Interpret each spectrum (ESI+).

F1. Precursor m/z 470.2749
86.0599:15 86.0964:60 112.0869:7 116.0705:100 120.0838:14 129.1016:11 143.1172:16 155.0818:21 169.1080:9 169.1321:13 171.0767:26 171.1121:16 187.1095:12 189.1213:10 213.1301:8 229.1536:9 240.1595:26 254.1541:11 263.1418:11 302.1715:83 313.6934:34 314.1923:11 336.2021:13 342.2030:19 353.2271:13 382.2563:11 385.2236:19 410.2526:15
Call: Ion formula probably C24H40NO8+. A better scan would help confirm this. RT = 2.6 min.
Annotated peaks: 86.0599 C4H8NO+ | 86.0964 C5H12N+ | 116.0705 C5H10NO2+ | 240.1595 C13H22NO3+ | 254.1541 C17H20NO+ | 336.2021 C15H30NO7+ | 342.2030 C18H30O6+• | 385.2236 C20H33O7+ loss of C4H7NO | 410.2526 C22H36NO6+ loss of C2H4O2

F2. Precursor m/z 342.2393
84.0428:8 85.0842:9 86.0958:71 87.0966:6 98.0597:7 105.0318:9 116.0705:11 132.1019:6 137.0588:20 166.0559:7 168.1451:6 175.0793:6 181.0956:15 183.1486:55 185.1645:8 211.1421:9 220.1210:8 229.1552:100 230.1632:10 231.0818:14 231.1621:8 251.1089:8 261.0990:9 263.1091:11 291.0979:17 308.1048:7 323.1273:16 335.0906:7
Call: [M+H]+ of C17H31N3O4; a weak lead is diprotin A, CCC(C)C(N)C(=O)N1CCCC1C(=O)NC(C(=O)O)C(C)CC or something close to it. Likely class: Carboxylic acids and derivatives. RT = 2.6 min.
Candidates for C17H31N3O4 [M+H]+, with the chance of each: diprotin A, CCC(C)C(N)C(=O)N1CCCC1C(=O)NC(C(=O)O)C(C)CC 34% | Leu-Pro-Ile, CCC(C)C(NC(=O)C1CCCN1C(=O)C(N)CC(C)C)C(=O)O 8% | Ile-Pro-Leu, CCC(C)C(N)C(=O)N1CCCC1C(=O)NC(CC(C)C)C(=O)O 7% | Ile-Leu-Pro, CCC(C)C(N)C(=O)NC(CC(C)C)C(=O)N1CCCC1C(=O)O 5% | Ile-Ile-Pro, CCC(C)C(N)C(=O)NC(C(=O)N1CCCC1C(=O)O)C(C)CC 5% | other 41%
Annotated peaks: 86.0958 C5H12N+ | 98.0597 C5H8NO+ | 116.0705 C5H10NO2+ | 132.1019 C6H14NO2+ | 183.1486 C10H19N2O+ | 185.1645 C10H21N2O+ | 229.1552 C11H21N2O3+

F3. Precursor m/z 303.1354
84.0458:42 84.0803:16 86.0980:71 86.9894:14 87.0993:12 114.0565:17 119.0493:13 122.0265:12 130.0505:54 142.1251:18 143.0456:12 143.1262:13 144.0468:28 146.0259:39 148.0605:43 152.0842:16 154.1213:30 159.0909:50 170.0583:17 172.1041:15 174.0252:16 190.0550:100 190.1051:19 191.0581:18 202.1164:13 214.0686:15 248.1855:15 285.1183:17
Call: Ion formula probably C13H23N2O4S+. A better scan would help confirm this. RT = 2.6 min

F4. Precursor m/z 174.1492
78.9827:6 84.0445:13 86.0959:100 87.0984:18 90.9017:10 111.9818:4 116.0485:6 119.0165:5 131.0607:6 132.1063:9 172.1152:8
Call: C9H20NO2+; most likely C9H19NO2 as [M+H]+. No structure assigned. Likely class: Carboxylic acids and derivatives. A better scan would help confirm this. RT = 2.6 min.
Annotated peaks: 84.0445 C4H6NO+ loss of C5H14O | 86.0959 C5H12N+ loss of C4H8O2

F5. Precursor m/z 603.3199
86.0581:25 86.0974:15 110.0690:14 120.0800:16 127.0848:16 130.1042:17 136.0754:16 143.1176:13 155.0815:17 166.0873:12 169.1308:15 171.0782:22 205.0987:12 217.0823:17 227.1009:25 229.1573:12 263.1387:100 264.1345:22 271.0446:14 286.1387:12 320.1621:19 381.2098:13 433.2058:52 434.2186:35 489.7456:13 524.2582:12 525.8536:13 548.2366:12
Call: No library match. Formula: undetermined. Low-mass fragments fit 166.0873 C9H12NO2+, 120.0800 C8H10N+, 86.0974 C5H12N+. Possible markers: 120.0800 (phenylalanine immonium), 86.0974 (leucine or isoleucine immonium). RT = 2.7 min

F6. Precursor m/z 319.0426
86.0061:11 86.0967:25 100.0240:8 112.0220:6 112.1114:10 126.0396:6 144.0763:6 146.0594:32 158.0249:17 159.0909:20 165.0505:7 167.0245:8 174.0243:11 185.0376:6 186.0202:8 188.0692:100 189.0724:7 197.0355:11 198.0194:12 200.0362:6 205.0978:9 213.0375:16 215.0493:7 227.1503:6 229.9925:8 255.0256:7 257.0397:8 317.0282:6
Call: Ion formula probably C11H15N2O5S2+. A better scan would help confirm this. RT = 2.7 min

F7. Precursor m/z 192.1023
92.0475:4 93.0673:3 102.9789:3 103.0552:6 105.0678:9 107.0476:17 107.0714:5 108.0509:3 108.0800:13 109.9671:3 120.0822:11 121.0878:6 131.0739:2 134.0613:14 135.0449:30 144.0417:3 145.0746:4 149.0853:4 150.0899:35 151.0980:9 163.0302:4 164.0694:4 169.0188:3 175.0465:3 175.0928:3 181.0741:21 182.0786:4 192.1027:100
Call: Composition C11H14NO2+; not identified further. RT = 2.7 min

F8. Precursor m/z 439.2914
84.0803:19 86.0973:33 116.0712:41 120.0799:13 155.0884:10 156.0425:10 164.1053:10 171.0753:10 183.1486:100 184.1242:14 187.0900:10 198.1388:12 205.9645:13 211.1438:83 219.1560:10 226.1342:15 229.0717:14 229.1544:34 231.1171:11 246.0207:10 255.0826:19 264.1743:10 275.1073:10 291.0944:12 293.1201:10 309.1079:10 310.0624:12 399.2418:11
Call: Ion formula probably C22H39N4O5+. RT = 2.7 min.
Annotated peaks: 84.0803 C5H10N+ | 86.0973 C5H12N+ | 116.0712 C5H10NO2+ | 120.0799 C8H10N+ | 183.1486 C10H19N2O+ | 184.1242 C14H16+• | 211.1438 C11H19N2O2+ | 226.1342 C14H16N3+ | 229.0717 C11H9N4O2+ | 229.1544 C11H21N2O3+ | 231.1171 C18H15+ | 264.1743 C19H22N+

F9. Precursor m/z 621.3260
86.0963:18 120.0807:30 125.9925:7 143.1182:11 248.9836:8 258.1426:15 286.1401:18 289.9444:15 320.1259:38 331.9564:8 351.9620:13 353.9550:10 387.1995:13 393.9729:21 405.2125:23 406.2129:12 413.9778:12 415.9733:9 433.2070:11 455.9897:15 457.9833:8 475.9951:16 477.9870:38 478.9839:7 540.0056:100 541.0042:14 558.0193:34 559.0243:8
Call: C29H45N6O9+; most likely C29H44N6O9 as [M+H]+. No structure assigned. Some main peaks are unassigned, so the spectrum may be mixed. RT = 2.7 min

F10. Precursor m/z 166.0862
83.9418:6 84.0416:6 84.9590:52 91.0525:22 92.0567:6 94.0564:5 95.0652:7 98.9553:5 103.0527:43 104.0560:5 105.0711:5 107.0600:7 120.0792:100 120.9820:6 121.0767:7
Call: Composition C9H12NO2+; not identified further. A better scan would help confirm this. Some main peaks are unassigned, so the spectrum may be mixed. RT = 2.7 min

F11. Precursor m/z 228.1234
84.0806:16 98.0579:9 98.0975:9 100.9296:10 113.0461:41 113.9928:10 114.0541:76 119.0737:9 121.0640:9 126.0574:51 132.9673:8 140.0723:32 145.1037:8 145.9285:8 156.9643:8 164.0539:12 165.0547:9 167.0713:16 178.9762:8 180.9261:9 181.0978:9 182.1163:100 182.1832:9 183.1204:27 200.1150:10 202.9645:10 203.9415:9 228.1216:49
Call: Ion formula probably C11H18NO4+. RT = 2.7 min

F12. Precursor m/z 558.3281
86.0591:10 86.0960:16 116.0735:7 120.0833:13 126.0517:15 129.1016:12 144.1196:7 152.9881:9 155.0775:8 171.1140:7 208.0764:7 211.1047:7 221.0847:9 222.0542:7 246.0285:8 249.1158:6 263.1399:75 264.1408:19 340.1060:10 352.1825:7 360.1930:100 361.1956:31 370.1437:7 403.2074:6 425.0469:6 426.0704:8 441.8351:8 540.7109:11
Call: Ion formula probably C29H44N5O6+. RT = 2.7 min.
Annotated peaks: 86.0960 C5H12N+ | 129.1016 C6H13N2O+ | 208.0764 C14H10NO+ | 211.1047 C5H15N4O5+ | 222.0542 C14H8NO2+ | 263.1399 C14H19N2O3+ | 360.1930 C19H26N3O4+

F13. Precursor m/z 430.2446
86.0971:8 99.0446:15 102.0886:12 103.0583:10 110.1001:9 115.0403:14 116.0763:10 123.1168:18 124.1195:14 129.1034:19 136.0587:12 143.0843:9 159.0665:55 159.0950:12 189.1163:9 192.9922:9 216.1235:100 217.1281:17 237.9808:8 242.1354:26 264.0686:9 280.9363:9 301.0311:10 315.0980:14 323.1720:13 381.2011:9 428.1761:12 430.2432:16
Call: Ion formula probably C21H36NO8+. A better scan would help confirm this. RT = 2.8 min

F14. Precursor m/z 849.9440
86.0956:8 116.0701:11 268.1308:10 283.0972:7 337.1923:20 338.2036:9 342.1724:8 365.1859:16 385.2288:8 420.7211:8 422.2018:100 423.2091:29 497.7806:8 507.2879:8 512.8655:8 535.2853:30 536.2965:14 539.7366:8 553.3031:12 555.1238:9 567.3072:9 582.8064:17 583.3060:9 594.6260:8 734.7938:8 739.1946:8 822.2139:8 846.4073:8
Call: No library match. Formula: undetermined. Low-mass fragments fit 116.0701 C5H10NO2+, 86.0956 C5H12N+. RT = 2.8 min

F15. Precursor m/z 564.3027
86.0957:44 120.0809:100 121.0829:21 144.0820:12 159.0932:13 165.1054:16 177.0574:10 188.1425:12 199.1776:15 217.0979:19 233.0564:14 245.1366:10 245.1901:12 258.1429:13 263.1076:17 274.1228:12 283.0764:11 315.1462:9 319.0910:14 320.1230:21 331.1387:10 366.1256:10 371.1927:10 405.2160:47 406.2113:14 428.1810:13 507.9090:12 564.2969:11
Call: Ion formula probably C27H42N5O8+. RT = 2.8 min.
Candidates for C27H41N5O8 [M+H]+, with the chance of each: CC(C)CC(NC(=O)C(C)NC(=O)OC(C)(C)C)C(=O)NC(CC(=O)O)C(=O)NC(Cc1ccccc1)C(N)=O 10% | other 90%
Annotated peaks: 86.0957 C5H12N+ | 120.0809 C8H10N+ | 177.0574 C13H7N+• | 188.1425 C13H18N+ | 217.0979 C12H13N2O2+ | 233.0564 C11H9N2O4+ | 245.1901 C17H25O+ | 263.1076 C18H15O2+ | 274.1228 C19H16NO+ | 283.0764 C20H11O2+ | 315.1462 C16H19N4O3+ | 320.1230 C15H18N3O5+ | 371.1927 C16H27N4O6+ | 405.2160 C25H29N2O3+ | 406.2113 C24H28N3O3+ | 428.1810 C24H28O7+• | 564.2969 precursor

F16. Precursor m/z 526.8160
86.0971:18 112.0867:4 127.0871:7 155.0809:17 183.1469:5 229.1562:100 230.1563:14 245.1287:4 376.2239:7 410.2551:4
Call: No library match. Formula: undetermined. Low-mass fragments fit 127.0871 C6H11N2O+, 86.0971 C5H12N+. Possible markers: 86.0971 (leucine or isoleucine immonium). RT = 2.8 min

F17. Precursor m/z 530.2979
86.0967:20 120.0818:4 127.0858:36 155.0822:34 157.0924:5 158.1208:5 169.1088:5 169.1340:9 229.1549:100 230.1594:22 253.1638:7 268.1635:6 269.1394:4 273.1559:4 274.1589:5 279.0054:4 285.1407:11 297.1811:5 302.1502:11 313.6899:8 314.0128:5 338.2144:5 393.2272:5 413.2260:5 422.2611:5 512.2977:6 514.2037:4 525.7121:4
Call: Ion formula probably C27H40N5O6+. RT = 2.8 min.
Candidates for C27H39N5O6 [M+H]+, with the chance of each: CC(C)CC(NC(=O)C1CCCN1C(=O)C(Cc1ccccc1)NC(=O)C1CCCN1C(=O)CN)C(=O)O 9% | CCC(C)C(NC(=O)C1CCCN1C(=O)C(Cc1ccccc1)NC(=O)C1CCCN1C(=O)CN)C(=O)O 7% | CC=C(NC(=O)C(C)N)C(=O)NC(Cc1ccccc1)C(=O)N1CCCC1C(=O)NC(CC(C)C)C(=O)O (in silico) 4% | CCC(C)C(NC(=O)C1CCCN1C(=O)C(Cc1ccccc1)NC(=O)CNC(=O)C1CCCN1)C(=O)O (in silico) 3% | other 77%
Annotated peaks: 86.0967 C5H12N+ | 120.0818 C8H10N+ | 127.0858 C6H11N2O+ | 155.0822 C7H11N2O2+ | 169.1088 C7H13N4O+ | 169.1340 C9H17N2O+ | 229.1549 C11H21N2O3+ | 253.1638 C11H25O6+ | 273.1559 C11H21N4O4+ | 274.1589 C20H20N+ | 297.1811 C15H25N2O4+ | 302.1502 C16H20N3O3+

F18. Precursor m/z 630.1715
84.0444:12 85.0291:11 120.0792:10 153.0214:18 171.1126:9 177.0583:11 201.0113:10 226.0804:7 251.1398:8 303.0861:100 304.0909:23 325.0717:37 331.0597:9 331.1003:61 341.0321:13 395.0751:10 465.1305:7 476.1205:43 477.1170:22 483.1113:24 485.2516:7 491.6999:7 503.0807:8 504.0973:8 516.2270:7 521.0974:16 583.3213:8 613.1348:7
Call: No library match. Formula: undetermined. Low-mass fragments fit 85.0291 C4H5O2+, 84.0444 C4H6NO+. RT = 2.9 min

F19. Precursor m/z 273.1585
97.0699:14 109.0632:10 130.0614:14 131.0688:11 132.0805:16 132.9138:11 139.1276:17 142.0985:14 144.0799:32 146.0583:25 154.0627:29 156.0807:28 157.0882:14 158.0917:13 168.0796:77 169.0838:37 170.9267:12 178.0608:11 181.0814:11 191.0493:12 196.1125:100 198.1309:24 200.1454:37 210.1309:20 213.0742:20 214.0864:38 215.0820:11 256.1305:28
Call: Ion formula probably C16H21N2O2+. A better scan would help confirm this. RT = 2.9 min

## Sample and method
Sample origin: Bacteroides fragilis
MS platform: maXis
Study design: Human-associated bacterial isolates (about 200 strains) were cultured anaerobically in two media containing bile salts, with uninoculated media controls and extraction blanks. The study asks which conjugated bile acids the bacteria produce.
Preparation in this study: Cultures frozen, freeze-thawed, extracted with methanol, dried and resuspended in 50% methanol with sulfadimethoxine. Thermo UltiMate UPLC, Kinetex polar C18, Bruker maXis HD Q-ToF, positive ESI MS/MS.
Material: bacterial culture
Extract: methanol
Method: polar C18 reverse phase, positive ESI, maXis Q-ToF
Time: 72 h anaerobic incubation
Medium: fecal culture medium with bile salts
Strain: Bacteroides fragilis 3_1_12
Project: Human-associated bacteria cultured with bile acids
